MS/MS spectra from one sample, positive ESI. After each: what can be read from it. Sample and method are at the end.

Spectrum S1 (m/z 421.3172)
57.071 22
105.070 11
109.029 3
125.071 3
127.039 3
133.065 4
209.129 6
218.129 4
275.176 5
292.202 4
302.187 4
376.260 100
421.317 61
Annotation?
By mass alone: 105.070 C8H9+. Observed at 3.9 min.

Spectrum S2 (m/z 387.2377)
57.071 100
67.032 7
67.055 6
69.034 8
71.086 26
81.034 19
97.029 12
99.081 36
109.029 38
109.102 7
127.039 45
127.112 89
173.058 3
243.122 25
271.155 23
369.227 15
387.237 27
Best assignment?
By mass alone: 127.112 C8H15O+, 127.039 C6H7O3+, 109.102 C8H13+, 109.029 C6H5O2+, 99.081 C6H11O+, 97.029 C5H5O2+, 81.034 C5H5O+. Observed at 3.9 min.

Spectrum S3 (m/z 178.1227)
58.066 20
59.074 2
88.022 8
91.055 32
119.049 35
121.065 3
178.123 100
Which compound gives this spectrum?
By mass alone: 121.065 C8H9O+, 91.055 C7H7+. Commonly read as 91.055 (benzyl or tropylium), though other structures fit. Observed at 3.9 min.

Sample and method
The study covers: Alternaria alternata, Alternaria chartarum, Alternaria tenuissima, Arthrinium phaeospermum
MS platform: Q Exactive Plus
Preparation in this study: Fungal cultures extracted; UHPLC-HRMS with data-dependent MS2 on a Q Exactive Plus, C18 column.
Method: UHPLC-HRMS ddMS2 C18 Q Exactive Plus
Data set: environmental fungi dataset 01
MassIVE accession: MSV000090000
